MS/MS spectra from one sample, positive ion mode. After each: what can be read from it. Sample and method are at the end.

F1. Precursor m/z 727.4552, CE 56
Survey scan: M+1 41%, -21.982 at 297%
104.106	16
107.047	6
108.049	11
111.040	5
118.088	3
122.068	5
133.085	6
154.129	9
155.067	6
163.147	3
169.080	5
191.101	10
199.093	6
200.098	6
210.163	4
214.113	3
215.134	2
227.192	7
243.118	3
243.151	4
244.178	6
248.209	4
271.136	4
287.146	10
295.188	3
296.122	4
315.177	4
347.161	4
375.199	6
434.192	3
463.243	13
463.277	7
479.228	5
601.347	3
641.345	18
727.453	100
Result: Fragments with one fitting formula: 163.147 C12H19+, 104.106 C5H14NO+. Possible markers: 104.106 (choline). Formula: undetermined. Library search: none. Elutes at 561 s.

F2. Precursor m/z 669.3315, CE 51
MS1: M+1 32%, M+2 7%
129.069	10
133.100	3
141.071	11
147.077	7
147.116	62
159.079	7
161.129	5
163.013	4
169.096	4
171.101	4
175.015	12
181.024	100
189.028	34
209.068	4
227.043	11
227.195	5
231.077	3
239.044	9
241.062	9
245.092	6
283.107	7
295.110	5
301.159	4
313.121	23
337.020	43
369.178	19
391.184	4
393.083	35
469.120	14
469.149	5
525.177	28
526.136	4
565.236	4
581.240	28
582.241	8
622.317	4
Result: Fragments with one fitting formula: 147.116 C11H15+, 129.069 C10H9+. Formula: undetermined. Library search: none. Elutes at 594 s.

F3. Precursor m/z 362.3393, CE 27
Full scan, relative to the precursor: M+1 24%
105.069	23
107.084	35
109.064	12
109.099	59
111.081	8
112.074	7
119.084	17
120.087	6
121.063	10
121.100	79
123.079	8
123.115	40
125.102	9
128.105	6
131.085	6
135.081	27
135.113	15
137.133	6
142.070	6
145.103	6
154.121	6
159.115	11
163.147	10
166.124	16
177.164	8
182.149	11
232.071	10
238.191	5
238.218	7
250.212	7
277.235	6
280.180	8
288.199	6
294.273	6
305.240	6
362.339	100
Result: Ion formula C24H44NO+; adduct and structure open. This ion alone may not settle the call. Elutes at 603 s.

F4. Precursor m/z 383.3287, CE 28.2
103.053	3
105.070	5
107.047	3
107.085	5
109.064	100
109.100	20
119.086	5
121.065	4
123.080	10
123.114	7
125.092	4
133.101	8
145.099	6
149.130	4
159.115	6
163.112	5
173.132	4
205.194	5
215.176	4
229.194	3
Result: C27H43O+; most likely C27H42O as [M+H]+. No structure assigned. Likely class: Steroids and steroid derivatives. The spectrum may be mixed. Elutes at 618 s.
Peak formulas, by exact mass: 105.070 C8H9+; 107.085 C8H11+; 109.064 C7H9O+; 109.100 C8H13+; 123.080 C8H11O+; 133.101 C10H13+; 145.099 C11H13+; 159.115 C12H15+; 205.194 C15H25+

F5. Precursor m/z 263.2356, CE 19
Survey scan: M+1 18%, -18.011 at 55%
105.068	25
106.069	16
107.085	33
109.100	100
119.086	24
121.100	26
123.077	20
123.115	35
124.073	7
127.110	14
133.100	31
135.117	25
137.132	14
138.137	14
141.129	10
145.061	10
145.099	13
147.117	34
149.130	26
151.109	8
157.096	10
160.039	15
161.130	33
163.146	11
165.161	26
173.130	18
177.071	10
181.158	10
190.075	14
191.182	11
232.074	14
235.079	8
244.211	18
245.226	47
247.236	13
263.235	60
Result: Tentatively the lipid FA 18:2 (C18H32O2, [M+H-H2O]+). Elutes at 624 s.
Peak formulas, by exact mass: 107.085 C8H11+; 109.100 C8H13+; 119.086 C9H11+; 121.100 C9H13+; 123.115 C9H15+; 127.110 C8H15O+; 133.100 C10H13+; 135.117 C10H15+; 137.132 C10H17+; 147.117 C11H15+; 163.146 C12H19+; 181.158 C12H21O+; 263.235 C18H31O+ precursor

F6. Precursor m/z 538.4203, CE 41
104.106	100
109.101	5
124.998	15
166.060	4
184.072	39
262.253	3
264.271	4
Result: Tentatively the lipid LPC O-20:0 (C28H60NO6P, [M+H]+). Elutes at 625 s.
Peak formulas, by exact mass: 104.106 C5H14NO+; 109.101 C8H13+; 124.998 C2H6O4P+; 184.072 C5H15NO4P+

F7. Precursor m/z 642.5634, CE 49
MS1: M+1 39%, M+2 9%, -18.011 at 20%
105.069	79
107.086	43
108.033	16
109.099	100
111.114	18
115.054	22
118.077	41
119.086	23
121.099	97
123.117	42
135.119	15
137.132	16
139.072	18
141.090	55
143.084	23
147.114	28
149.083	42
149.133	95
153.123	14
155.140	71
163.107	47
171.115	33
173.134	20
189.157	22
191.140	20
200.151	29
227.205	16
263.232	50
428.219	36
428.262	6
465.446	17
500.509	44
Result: Ion formula probably C38H76NO6+. A better scan would help confirm this. Much of the strong signal is not assigned to this ion. Elutes at 631 s.

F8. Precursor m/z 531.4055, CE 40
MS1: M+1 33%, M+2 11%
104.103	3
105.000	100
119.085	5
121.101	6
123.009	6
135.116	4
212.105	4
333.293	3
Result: Ion formula probably C30H59O5S+. Likely class: Carboxylic acids and derivatives. Elutes at 634 s.
Peak formulas, by exact mass: 105.000 C3H5O2S+; 119.085 C9H11+; 121.101 C9H13+
Ranked candidates for C30H58O5S [M+H]+: Didodecyl 3,3'-sulphinylbispropionate, CCCCCCCCCCCCOC(=O)CC[S+]([O-])CCC(=O)OCCCCCCCCCCCC, p=38%; none of these, p=62%

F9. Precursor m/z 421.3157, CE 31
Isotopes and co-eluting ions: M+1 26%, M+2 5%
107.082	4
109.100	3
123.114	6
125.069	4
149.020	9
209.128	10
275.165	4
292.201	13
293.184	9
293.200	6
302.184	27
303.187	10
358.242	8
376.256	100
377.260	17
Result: Ranked ion formulas (unconfirmed): C23H41N4O3+ (38% of fragment height). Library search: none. Elutes at 636 s.

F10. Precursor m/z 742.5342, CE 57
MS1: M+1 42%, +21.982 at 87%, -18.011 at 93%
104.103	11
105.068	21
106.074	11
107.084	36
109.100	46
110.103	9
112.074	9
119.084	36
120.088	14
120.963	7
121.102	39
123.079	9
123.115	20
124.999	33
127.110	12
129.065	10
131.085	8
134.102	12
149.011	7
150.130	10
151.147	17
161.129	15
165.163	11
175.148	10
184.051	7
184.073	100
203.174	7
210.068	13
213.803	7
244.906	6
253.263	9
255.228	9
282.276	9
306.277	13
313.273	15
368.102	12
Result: Ion formula probably C41H77NO8P+. A better scan would help confirm this. Elutes at 651 s.
Peak formulas, by exact mass: 109.100 C8H13+; 119.084 C9H11+; 124.999 C2H6O4P+; 127.110 C8H15O+; 131.085 C10H11+; 151.147 C11H19+; 165.163 C12H21+; 175.148 C13H19+; 184.073 C5H15NO4P+; 306.277 C20H36NO+; 313.273 C22H35N+•

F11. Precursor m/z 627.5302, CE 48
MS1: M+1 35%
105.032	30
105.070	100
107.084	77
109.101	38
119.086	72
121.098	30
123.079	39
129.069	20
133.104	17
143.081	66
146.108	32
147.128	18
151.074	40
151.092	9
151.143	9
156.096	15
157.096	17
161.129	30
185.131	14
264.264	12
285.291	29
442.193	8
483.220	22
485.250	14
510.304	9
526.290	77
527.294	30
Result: Ion formula probably C41H71O4+. Much of the strong signal is not assigned to this ion. Elutes at 666 s.

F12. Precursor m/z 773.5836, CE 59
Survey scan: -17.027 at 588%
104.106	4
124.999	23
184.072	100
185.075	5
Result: Ion formula probably C43H83NO8P+. Elutes at 667 s.

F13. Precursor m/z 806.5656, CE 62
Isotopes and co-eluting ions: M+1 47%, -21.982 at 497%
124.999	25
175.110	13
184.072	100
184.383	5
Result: C46H81NO8P+; most likely C46H80NO8P as [M+H]+. No structure assigned. Likely class: Glycerophospholipids. Elutes at 670 s.
Peak formulas, by exact mass: 124.999 C2H6O4P+; 175.110 C12H15O+; 184.072 C5H15NO4P+

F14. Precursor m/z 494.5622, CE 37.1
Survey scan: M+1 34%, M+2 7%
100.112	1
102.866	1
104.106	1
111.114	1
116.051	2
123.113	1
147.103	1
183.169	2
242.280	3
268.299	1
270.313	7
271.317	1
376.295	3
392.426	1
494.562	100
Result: [M]+ of C34H72N; a weak lead is Dihexadecyldimethylammonium, CCCCCCCCCCCCCCCC[N+](C)(C)CCCCCCCCCCCCCCCC or something close to it. Elutes at 674 s.

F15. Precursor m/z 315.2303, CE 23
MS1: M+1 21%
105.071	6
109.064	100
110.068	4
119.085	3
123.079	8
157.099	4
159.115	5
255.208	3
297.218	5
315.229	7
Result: [M+H]+ of C21H30O2; best candidate, uncertain: progesterone, CC(=O)C1CCC2C3CCC4=CC(=O)CCC4(C)C3CCC12C. Likely class: Steroids and steroid derivatives. Elutes at 709 s.
Peak formulas, by exact mass: 109.064 C7H9O+; 123.079 C8H11O+; 159.115 C12H15+; 315.229 C21H31O2+ precursor
Ranked candidates for C21H30O2 [M+H]+: progesterone, CC(=O)C1CCC2C3CCC4=CC(=O)CCC4(C)C3CCC12C, p=58%; C=C1CCC(O)CC1=CC=C1CCCC2(C)C(C(C)=O)CCC12, p=8%; CC(=O)C1CCC2C1CCC1(C)C2CCC2=CC(=O)CCC21C, p=7%; CC(C)C12CCC3C(CCC4=CC(=O)CCC43C)C1CCC2=O, p=4%; none of these, p=23%

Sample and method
Sample origin: Homo sapiens
Instrument: Agilent 6550 QTOF
Sample: clinical group: unexplained infertility; method: RPLC positive mode; material: follicular fluid; sample source: Follicular fluid; fertility status: UI
Study: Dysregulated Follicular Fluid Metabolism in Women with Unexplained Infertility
